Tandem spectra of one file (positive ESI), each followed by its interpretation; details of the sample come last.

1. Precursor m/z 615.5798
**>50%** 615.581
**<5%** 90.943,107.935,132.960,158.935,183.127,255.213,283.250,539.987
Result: Reads as inorganic or metal-containing ion. RT = 543 s

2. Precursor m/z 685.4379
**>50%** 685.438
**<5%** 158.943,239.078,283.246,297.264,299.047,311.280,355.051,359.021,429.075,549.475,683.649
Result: Best ion formula, uncertain: C42H63NaO4P+. This ion alone may not settle the call. RT = 530 s

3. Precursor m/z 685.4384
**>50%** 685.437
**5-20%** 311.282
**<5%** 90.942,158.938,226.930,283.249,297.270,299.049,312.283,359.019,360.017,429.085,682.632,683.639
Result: Best ion formula, uncertain: C42H63NaO4P+. This ion alone may not settle the call. RT = 533 s

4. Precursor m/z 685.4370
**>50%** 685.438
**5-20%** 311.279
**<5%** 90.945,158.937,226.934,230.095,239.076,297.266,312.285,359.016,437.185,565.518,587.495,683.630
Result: Best ion formula, uncertain: C42H63NaO4P+. This ion alone may not settle the call. RT = 536 s

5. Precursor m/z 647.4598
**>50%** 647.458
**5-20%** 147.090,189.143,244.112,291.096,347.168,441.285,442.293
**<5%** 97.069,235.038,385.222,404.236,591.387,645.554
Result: Ion formula C42H64O3P+; adduct and structure open. A better scan would help confirm this. RT = 466 s

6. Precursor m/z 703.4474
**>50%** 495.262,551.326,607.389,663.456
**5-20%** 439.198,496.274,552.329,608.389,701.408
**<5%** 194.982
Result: Peaks explained: 607.389 C36H57NaO4P+, 551.326 C32H49NaO4P+, 495.262 C28H41NaO4P+. Best ion formula, uncertain: C42H65NaO5P+. RT = 511 s

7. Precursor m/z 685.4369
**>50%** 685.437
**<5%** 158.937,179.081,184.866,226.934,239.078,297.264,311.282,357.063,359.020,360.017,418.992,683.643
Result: Ion formula C42H63NaO4P+; adduct and structure open. This ion alone may not settle the call. RT = 531 s

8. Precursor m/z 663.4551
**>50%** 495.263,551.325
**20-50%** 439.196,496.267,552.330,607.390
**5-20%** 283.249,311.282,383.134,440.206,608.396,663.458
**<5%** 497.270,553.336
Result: Ion formula C42H64O4P+; adduct and structure open. A better scan would help confirm this. RT = 497 s

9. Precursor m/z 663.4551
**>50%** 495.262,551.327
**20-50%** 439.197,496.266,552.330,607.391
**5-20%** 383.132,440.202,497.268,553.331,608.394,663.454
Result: Ion formula C42H64O4P+; adduct and structure open. A better scan would help confirm this. RT = 503 s

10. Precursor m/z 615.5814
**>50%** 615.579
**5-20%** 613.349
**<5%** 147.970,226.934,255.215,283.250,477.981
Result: Reads as inorganic or metal-containing ion. A better scan would help confirm this. RT = 541 s

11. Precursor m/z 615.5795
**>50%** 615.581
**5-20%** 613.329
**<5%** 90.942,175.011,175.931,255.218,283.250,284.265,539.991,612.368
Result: Reads as inorganic or metal-containing ion. A better scan would help confirm this. RT = 540 s

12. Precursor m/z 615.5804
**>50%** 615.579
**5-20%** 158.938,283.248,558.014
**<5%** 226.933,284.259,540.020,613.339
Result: Reads as inorganic or metal-containing ion. A better scan would help confirm this. RT = 546 s

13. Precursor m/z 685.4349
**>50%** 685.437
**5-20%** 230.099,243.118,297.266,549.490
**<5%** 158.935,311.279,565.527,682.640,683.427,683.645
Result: Best ion formula, uncertain: C42H63NaO4P+. This ion alone may not settle the call. RT = 493 s

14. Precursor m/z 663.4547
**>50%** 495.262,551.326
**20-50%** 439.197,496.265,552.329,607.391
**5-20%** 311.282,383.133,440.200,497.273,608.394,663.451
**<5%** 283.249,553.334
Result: Ion formula C42H64O4P+; adduct and structure open. A better scan would help confirm this. RT = 500 s

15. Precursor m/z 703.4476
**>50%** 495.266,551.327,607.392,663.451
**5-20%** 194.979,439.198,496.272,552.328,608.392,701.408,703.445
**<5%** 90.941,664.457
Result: Assigned ions: 607.392 C38H56O4P+, 495.266 C30H40O4P+. Best ion formula, uncertain: C42H65NaO5P+. RT = 512 s

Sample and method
Source: Staphylococcus sp.
MS platform: impact HD
Study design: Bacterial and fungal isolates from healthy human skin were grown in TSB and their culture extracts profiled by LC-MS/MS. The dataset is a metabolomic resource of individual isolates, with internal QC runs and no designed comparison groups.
Medium: TSB
Extract: SPE HLB, 100% MeOH elution
Setting: human skin isolate
Material: culture extract of skin isolate
Study: Human Skin Microbiome Isolates
